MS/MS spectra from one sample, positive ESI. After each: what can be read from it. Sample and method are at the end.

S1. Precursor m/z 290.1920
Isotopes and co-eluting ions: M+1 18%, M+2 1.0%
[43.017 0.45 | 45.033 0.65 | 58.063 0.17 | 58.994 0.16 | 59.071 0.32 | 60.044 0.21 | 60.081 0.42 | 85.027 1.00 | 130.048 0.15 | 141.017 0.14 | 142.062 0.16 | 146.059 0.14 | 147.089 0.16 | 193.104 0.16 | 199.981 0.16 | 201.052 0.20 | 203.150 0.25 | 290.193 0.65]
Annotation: Best ion formula, uncertain: C14H28NO5+. A better scan would help confirm this. (p = 0.68). Observed at 371 s. Energy setting: 20.
Annotated peaks: 43.017: C2H3O+; 45.033: C2H5O+; 58.063: C3H8N+; 60.044: C2H6NO+; 60.081: C3H10N+; 85.027: C4H5O2+; 130.048: C5H8NO3+; 141.017: C6H5O4+; 146.059: C9H8NO+; 193.104: C8H17O5+ loss of C6H11N; 290.193: precursor

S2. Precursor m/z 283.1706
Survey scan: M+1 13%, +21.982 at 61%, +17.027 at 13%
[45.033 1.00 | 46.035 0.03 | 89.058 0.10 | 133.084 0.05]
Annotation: [M+H]+ of C12H26O7, probably Hexaethylene glycol, OCCOCCOCCOCCOCCOCCO. Class: Organooxygen compounds. (p = 0.80). Observed at 372 s. Energy setting: 20.
Possible structures for C12H26O7 [M+H]+ (probability): Hexaethylene glycol, OCCOCCOCCOCCOCCOCCO: 0.80; something else: 0.20
Annotated peaks: 45.033: C2H5O+; 89.058: C4H9O2+ (piece *CCOCCO); 133.084: C6H13O3+ (piece *CCOCCOCCO)

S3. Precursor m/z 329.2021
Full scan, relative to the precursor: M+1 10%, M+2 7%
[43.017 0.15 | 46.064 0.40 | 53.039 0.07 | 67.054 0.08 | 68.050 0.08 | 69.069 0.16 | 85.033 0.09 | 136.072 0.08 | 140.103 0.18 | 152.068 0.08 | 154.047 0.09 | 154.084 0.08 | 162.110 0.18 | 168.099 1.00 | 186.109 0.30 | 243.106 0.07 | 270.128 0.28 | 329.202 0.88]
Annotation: Best ion formula, uncertain: C16H29N2O5+. A better scan would help confirm this. (p = 0.71). Observed at 372 s. Energy setting: 20.
Possible structures for C16H28N2O5 [M+H]+ (probability): C[N+](C)(C)CC(CC(=O)[O-])OC(=O)CCC(=O)N1CCCCC1 (in silico): 0.13; something else: 0.87
Annotated peaks: 43.017: C2H3O+; 46.064: C2H8N+; 53.039: C4H5+; 67.054: C5H7+; 68.050: C4H6N+; 69.069: C5H9+; 152.068: C8H10NO2+; 154.084: C8H12NO2+; 162.110: C7H16NO3+; 168.099: C9H14NO2+; 186.109: C9H16NO3+; 329.202: precursor

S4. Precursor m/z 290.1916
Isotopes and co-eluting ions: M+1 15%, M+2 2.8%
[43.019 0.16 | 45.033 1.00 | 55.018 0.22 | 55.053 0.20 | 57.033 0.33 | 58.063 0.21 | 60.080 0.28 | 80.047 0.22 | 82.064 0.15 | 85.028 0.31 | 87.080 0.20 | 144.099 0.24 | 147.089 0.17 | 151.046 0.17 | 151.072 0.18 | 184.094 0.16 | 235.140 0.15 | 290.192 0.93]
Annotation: Best ion formula, uncertain: C14H28NO5+. A better scan would help confirm this. (p = 0.68). Observed at 372 s. Energy setting: 20.
Annotated peaks: 43.019: C2H3O+; 45.033: C2H5O+; 55.018: C3H3O+; 55.053: C4H7+; 57.033: C3H5O+; 58.063: C3H8N+; 60.080: C3H10N+; 82.064: C5H8N+; 85.028: C4H5O2+; 87.080: C5H11O+; 144.099: C7H14NO2+; 290.192: precursor

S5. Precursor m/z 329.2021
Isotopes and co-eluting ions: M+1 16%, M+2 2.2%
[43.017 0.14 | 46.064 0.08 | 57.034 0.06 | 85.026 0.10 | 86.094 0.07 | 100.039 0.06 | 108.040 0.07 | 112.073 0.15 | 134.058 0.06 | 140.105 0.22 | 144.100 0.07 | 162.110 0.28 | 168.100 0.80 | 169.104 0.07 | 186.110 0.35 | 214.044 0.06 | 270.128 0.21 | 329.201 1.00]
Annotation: Best ion formula, uncertain: C16H29N2O5+. (p = 0.74). Observed at 372 s. Energy setting: 20.
Possible structures for C16H28N2O5 [M+H]+ (probability): C[N+](C)(C)CC(CC(=O)[O-])OC(=O)CCC(=O)N1CCCCC1 (in silico): 0.21; something else: 0.79
Annotated peaks: 43.017: C2H3O+; 46.064: C2H8N+; 57.034: C3H5O+; 85.026: C4H5O2+; 86.094: C5H12N+; 100.039: C4H6NO2+; 134.058: C8H8NO+; 140.105: C8H14NO+; 144.100: C7H14NO2+; 162.110: C7H16NO3+; 168.100: C9H14NO2+; 186.110: C9H16NO3+

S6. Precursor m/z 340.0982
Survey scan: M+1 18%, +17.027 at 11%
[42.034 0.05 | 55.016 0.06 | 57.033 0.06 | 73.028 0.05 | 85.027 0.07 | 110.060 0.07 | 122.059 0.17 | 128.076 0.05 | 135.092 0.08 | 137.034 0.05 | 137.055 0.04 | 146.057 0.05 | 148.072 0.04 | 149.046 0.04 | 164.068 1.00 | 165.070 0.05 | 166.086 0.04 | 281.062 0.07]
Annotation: Best ion formula, uncertain: C15H18NO8+. (p = 0.61). Observed at 372 s. Energy setting: 20.
Possible structures for C15H17NO8 [M+H]+ (probability): C=CC(=O)Nc1ccc(OC2OC(C(=O)O)C(O)C(O)C2O)cc1: 0.14; O=C1CCc2cc(OC3OC(C(=O)O)C(O)C(O)C3O)ccc2N1: 0.04; something else: 0.82
Annotated peaks: 42.034: C2H4N+; 55.016: C3H3O+; 57.033: C3H5O+; 73.028: C3H5O2+; 85.027: C4H5O2+; 110.060: C6H8NO+; 122.059: C7H8NO+; 166.086: C9H12NO2+; 281.062: C13H13O7+ loss of C2H5NO

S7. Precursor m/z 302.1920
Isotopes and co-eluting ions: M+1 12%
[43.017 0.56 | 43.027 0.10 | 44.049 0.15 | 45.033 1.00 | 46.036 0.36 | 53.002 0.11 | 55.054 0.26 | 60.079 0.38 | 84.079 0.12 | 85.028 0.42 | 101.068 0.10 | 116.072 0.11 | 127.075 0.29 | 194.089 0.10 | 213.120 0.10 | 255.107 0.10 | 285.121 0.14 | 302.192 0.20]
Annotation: Best ion formula, uncertain: C15H28NO5+. A better scan would help confirm this. (p = 0.78). Observed at 373 s. Energy setting: 20.
Annotated peaks: 43.017: C2H3O+; 44.049: C2H6N+; 45.033: C2H5O+; 53.002: C3HO+; 55.054: C4H7+; 60.079: C3H10N+; 84.079: C5H10N+; 85.028: C4H5O2+; 116.072: C5H10NO2+; 127.075: C7H11O2+; 302.192: precursor

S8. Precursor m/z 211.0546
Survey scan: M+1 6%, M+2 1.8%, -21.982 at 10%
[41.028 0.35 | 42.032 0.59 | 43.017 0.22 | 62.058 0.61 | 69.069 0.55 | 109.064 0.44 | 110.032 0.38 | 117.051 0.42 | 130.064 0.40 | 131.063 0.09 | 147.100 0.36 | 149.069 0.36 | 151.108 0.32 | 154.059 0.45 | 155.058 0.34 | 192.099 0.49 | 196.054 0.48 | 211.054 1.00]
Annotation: Fragments with one fitting formula: 69.069 C5H9+, 43.017 C2H3O+, 42.032 C2H4N+. Formula candidates: C5H11N2O7+ (42% of fragment height). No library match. Observed at 373 s. Energy setting: 20.

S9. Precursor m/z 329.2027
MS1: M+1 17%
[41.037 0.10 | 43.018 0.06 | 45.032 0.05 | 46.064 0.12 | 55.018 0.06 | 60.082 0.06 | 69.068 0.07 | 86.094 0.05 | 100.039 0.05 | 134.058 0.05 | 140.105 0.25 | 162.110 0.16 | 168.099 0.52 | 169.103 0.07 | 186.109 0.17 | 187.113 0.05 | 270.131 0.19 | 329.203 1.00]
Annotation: Best ion formula, uncertain: C16H29N2O5+. (p = 0.74). Observed at 373 s. Energy setting: 20.
Possible structures for C16H28N2O5 [M+H]+ (probability): C[N+](C)(C)CC(CC(=O)[O-])OC(=O)CCC(=O)N1CCCCC1 (in silico): 0.21; something else: 0.79
Annotated peaks: 41.037: C3H5+; 43.018: C2H3O+; 45.032: C2H5O+; 46.064: C2H8N+; 55.018: C3H3O+; 60.082: C3H10N+; 69.068: C5H9+; 100.039: C4H6NO2+; 134.058: C8H8NO+; 140.105: C8H14NO+; 162.110: C7H16NO3+; 168.099: C9H14NO2+; 270.131: C13H20NO5+ loss of C3H9N; 329.203: precursor

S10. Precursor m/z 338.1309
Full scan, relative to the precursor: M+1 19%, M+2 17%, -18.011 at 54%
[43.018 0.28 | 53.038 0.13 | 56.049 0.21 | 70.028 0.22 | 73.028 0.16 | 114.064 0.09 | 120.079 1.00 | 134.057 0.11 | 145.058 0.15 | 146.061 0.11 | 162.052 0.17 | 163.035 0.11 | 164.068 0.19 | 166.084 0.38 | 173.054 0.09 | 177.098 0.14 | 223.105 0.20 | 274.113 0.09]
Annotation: Best ion formula, uncertain: C15H20N3O6+. A better scan would help confirm this. (p = 0.77). Observed at 373 s. Energy setting: 20.
Possible structures for C15H19N3O6 [M+H]+ (probability): Asp-Gly-Phe, NC(CC(=O)O)C(=O)NCC(=O)NC(Cc1ccccc1)C(=O)O: 0.13; Gly-Asp-Phe, NCC(=O)NC(CC(=O)O)C(=O)NC(Cc1ccccc1)C(=O)O: 0.06; something else: 0.81
Annotated peaks: 43.018: C2H3O+; 53.038: C4H5+; 56.049: C3H6N+; 70.028: C3H4NO+; 73.028: C3H5O2+; 114.064: C4H8N3O+; 120.079: C8H10N+; 145.058: C5H9N2O3+; 146.061: C9H8NO+; 163.035: C4H7N2O5+; 164.068: C9H10NO2+; 166.084: C9H12NO2+; 173.054: C6H9N2O4+; 223.105: C11H15N2O3+

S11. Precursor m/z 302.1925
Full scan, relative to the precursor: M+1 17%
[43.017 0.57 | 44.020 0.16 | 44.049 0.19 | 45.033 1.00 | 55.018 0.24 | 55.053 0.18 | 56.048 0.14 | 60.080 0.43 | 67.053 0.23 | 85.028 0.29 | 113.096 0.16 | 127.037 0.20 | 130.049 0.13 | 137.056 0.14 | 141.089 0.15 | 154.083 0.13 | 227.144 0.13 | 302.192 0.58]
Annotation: Best ion formula, uncertain: C15H28NO5+. A better scan would help confirm this. (p = 0.80). Observed at 373 s. Energy setting: 20.
Annotated peaks: 43.017: C2H3O+; 44.049: C2H6N+; 45.033: C2H5O+; 55.018: C3H3O+; 55.053: C4H7+; 56.048: C3H6N+; 60.080: C3H10N+; 67.053: C5H7+; 85.028: C4H5O2+; 113.096: C7H13O+; 127.037: C6H7O3+; 130.049: C5H8NO3+; 141.089: C8H13O2+; 302.192: precursor

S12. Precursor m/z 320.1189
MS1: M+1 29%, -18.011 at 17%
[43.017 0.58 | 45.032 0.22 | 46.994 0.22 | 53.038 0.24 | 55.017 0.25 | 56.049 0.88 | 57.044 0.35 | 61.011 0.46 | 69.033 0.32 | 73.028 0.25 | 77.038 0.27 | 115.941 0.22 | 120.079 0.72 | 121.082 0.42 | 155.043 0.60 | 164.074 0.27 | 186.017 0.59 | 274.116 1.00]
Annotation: Best ion formula, uncertain: C15H18N3O5+. A better scan would help confirm this. (p = 0.76). Observed at 373 s. Energy setting: 20.
Annotated peaks: 43.017: C2H3O+; 45.032: C2H5O+; 53.038: C4H5+; 55.017: C3H3O+; 56.049: C3H6N+; 57.044: C2H5N2+; 69.033: C4H5O+; 73.028: C3H5O2+; 77.038: C6H5+; 120.079: C8H10N+; 155.043: C6H7N2O3+; 274.116: C14H16N3O3+ loss of CH2O2

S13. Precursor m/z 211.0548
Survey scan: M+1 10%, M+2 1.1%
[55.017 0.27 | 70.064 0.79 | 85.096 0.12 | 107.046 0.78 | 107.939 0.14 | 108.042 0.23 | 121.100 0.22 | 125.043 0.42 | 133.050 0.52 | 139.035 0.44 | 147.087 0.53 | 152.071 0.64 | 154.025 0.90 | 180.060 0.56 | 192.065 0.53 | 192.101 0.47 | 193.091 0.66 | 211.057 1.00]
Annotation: Fragments with one fitting formula: 70.064 C4H8N+, 55.017 C3H3O+. No formula scored well. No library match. Observed at 373 s. Energy setting: 20.

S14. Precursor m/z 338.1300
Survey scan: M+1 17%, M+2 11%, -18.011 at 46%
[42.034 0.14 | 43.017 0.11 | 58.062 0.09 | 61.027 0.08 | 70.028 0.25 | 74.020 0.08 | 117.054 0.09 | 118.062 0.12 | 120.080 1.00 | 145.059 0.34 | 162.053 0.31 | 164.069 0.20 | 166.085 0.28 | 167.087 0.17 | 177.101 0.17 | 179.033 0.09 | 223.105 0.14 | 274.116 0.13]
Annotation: Best ion formula, uncertain: C15H20N3O6+. A better scan would help confirm this. (p = 0.75). Observed at 374 s. Energy setting: 20.
Possible structures for C15H19N3O6 [M+H]+ (probability): Asp-Gly-Phe, NC(CC(=O)O)C(=O)NCC(=O)NC(Cc1ccccc1)C(=O)O: 0.12; Gly-Asp-Phe, NCC(=O)NC(CC(=O)O)C(=O)NC(Cc1ccccc1)C(=O)O: 0.05; something else: 0.83
Annotated peaks: 42.034: C2H4N+; 43.017: C2H3O+; 61.027: C2H5O2+; 70.028: C3H4NO+; 117.054: C5H9O3+; 120.080: C8H10N+; 145.059: C5H9N2O3+; 162.053: C9H8NO2+; 164.069: C9H10NO2+; 166.085: C9H12NO2+; 177.101: C10H13N2O+; 179.033: C9H7O4+; 223.105: C11H15N2O3+; 274.116: C14H16N3O3+ loss of CH2O2 + H2O

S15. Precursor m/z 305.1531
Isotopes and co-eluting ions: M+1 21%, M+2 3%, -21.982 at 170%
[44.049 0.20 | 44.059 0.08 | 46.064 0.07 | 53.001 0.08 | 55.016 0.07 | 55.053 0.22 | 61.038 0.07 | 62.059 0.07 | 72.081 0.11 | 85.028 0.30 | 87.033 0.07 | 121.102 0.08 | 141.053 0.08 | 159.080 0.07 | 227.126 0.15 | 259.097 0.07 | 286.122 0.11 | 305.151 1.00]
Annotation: Fragments with one fitting formula: 121.102 C9H13+, 72.081 C4H10N+, 62.059 C2H8NO+, 55.053 C4H7+, 55.016 C3H3O+, 46.064 C2H8N+, 44.049 C2H6N+. No formula scored well. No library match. Observed at 374 s. Energy setting: 20.

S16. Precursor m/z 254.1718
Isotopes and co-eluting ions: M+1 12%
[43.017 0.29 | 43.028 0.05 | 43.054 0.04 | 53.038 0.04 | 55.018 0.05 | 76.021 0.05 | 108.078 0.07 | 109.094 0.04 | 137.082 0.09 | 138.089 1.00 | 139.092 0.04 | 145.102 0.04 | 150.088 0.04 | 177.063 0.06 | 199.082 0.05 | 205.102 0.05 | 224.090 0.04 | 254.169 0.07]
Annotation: Best ion formula, uncertain: C14H24NO3+. A better scan would help confirm this. (p = 0.79). Observed at 374 s. Energy setting: 20.
Annotated peaks: 43.017: C2H3O+; 43.054: C3H7+; 53.038: C4H5+; 55.018: C3H3O+; 138.089: C8H12NO+; 145.102: C11H13+

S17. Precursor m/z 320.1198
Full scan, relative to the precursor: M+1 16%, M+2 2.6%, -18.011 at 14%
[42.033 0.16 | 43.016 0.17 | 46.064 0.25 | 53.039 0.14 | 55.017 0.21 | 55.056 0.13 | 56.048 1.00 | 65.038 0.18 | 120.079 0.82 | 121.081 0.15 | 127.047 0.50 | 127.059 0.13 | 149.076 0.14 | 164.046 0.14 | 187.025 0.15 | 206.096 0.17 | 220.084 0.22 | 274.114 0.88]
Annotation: Best ion formula, uncertain: C15H18N3O5+. A better scan would help confirm this. (p = 0.79). Observed at 374 s. Energy setting: 20.
Annotated peaks: 42.033: C2H4N+; 46.064: C2H8N+; 53.039: C4H5+; 55.017: C3H3O+; 56.048: C3H6N+; 65.038: C5H5+; 120.079: C8H10N+; 220.084: C14H10N3+

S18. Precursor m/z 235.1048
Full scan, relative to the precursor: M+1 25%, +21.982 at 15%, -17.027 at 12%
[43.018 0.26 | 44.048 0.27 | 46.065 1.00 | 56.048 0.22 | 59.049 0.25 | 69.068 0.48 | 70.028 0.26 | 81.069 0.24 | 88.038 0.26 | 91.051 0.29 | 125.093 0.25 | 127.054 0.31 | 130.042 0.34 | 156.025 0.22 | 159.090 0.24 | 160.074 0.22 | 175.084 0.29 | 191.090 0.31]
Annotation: Best ion formula, uncertain: C12H15N2O3+. A better scan would help confirm this. (p = 0.74). Observed at 374 s. Energy setting: 20.
Annotated peaks: 43.018: C2H3O+; 44.048: C2H6N+; 46.065: C2H8N+; 56.048: C3H6N+; 59.049: C3H7O+; 69.068: C5H9+; 70.028: C3H4NO+; 81.069: C6H9+; 88.038: C3H6NO2+; 91.051: C2H7N2O2+; 127.054: C10H7+; 159.090: C10H11N2+ loss of C2H4O3; 160.074: C10H10NO+ loss of C2H5NO2; 175.084: C10H11N2O+ loss of C2H4O2

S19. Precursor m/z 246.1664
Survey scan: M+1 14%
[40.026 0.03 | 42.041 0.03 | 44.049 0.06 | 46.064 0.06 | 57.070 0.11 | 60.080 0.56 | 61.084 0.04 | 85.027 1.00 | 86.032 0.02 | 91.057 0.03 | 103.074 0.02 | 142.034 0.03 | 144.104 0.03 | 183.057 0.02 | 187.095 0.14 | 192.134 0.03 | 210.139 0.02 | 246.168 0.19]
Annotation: Composition C12H24NO4+; not identified further. A better scan would help confirm this. (p = 0.93). Observed at 374 s. Energy setting: 20.
Annotated peaks: 44.049: C2H6N+; 46.064: C2H8N+; 57.070: C4H9+; 60.080: C3H10N+; 85.027: C4H5O2+; 187.095: C9H15O4+ loss of C3H9N; 246.168: precursor

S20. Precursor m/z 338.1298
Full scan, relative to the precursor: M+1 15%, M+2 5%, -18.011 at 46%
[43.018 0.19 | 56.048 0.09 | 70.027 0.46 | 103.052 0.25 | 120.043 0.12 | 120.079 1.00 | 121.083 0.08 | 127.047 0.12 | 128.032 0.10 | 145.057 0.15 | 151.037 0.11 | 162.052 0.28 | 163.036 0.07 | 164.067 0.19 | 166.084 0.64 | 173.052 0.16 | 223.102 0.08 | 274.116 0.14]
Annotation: Best ion formula, uncertain: C15H20N3O6+. A better scan would help confirm this. (p = 0.77). Observed at 374 s. Energy setting: 20.
Possible structures for C15H19N3O6 [M+H]+ (probability): Asp-Gly-Phe, NC(CC(=O)O)C(=O)NCC(=O)NC(Cc1ccccc1)C(=O)O: 0.13; Gly-Asp-Phe, NCC(=O)NC(CC(=O)O)C(=O)NC(Cc1ccccc1)C(=O)O: 0.06; something else: 0.81
Annotated peaks: 43.018: C2H3O+; 56.048: C3H6N+; 70.027: C3H4NO+; 103.052: C8H7+; 120.043: C7H6NO+; 120.079: C8H10N+; 128.032: C5H6NO3+; 151.037: C8H7O3+; 162.052: C9H8NO2+; 163.036: C4H7N2O5+; 166.084: C9H12NO2+; 274.116: C14H16N3O3+ loss of CH2O2 + H2O

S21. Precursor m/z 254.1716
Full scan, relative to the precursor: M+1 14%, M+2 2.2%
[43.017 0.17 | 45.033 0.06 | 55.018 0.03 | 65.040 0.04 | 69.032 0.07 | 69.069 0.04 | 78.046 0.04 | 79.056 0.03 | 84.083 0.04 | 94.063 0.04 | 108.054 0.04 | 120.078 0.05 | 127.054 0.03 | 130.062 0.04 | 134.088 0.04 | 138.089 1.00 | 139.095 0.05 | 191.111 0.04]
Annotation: Best ion formula, uncertain: C14H24NO3+. A better scan would help confirm this. (p = 0.78). Observed at 374 s. Energy setting: 20.
Annotated peaks: 43.017: C2H3O+; 45.033: C2H5O+; 69.032: C4H5O+; 69.069: C5H9+; 138.089: C8H12NO+

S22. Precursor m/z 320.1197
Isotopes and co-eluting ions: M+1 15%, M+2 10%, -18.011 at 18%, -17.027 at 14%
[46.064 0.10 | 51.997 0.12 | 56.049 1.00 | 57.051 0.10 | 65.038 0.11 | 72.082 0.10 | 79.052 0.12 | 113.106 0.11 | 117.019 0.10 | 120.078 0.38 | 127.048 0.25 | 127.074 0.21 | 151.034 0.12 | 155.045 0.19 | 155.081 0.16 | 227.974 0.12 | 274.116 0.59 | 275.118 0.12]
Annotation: Best ion formula, uncertain: C15H18N3O5+. A better scan would help confirm this. (p = 0.66). Observed at 374 s. Energy setting: 20.
Annotated peaks: 46.064: C2H8N+; 56.049: C3H6N+; 65.038: C5H5+; 72.082: C4H10N+; 79.052: C6H7+; 113.106: C6H13N2+; 117.019: C4H5O4+; 127.048: C5H7N2O2+; 127.074: C7H11O2+; 151.034: C3H7N2O5+; 155.045: C6H7N2O3+; 155.081: C7H11N2O2+; 274.116: C14H16N3O3+ loss of CH2O2

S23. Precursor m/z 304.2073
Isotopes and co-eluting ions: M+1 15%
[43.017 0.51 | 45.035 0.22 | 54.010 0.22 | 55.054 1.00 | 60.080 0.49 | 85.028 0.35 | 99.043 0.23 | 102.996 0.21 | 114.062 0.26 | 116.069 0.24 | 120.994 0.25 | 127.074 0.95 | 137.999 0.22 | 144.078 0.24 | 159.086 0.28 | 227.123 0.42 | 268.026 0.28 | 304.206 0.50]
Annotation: Fragments with one fitting formula: 116.069 C5H10NO2+, 60.080 C3H10N+, 55.054 C4H7+, 45.035 C2H5O+, 43.017 C2H3O+. Formula candidates: C15H30NO5+ (60% of fragment height). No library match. Observed at 374 s. Energy setting: 20.

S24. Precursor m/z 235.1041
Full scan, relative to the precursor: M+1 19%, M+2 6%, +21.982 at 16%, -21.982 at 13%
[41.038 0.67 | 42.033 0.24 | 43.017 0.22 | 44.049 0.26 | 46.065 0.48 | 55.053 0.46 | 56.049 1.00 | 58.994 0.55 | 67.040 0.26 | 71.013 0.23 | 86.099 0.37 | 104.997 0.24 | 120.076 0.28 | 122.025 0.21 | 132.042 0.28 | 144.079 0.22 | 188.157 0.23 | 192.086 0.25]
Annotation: Best ion formula, uncertain: C12H15N2O3+. A better scan would help confirm this. (p = 0.82). Observed at 374 s. Energy setting: 20.
Annotated peaks: 41.038: C3H5+; 42.033: C2H4N+; 43.017: C2H3O+; 44.049: C2H6N+; 46.065: C2H8N+; 55.053: C4H7+; 56.049: C3H6N+; 71.013: C3H3O2+; 144.079: C10H10N+ loss of C2H5NO3

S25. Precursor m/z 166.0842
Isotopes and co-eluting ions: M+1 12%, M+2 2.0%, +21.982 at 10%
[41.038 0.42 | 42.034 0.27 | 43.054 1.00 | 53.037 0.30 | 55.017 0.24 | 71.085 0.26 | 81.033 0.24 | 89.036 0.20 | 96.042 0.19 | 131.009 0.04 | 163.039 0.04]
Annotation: Best ion formula, uncertain: C9H12NO2+. (p = 0.74). Observed at 374 s. Energy setting: 20.
Possible structures for C9H8O2 [M+NH4]+ (probability): c1coc(Cc2ccco2)c1: 0.12; something else: 0.88
Annotated peaks: 41.038: C3H5+; 42.034: C2H4N+; 43.054: C3H7+; 53.037: C4H5+; 55.017: C3H3O+; 81.033: C5H5O+ loss of C4H7NO; 96.042: C5H6NO+ loss of C4H6O

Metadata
Species: Homo sapiens
MS platform: Bruker TIMS tof MS
Material: urine
Extract: FASP filtrate
Sample: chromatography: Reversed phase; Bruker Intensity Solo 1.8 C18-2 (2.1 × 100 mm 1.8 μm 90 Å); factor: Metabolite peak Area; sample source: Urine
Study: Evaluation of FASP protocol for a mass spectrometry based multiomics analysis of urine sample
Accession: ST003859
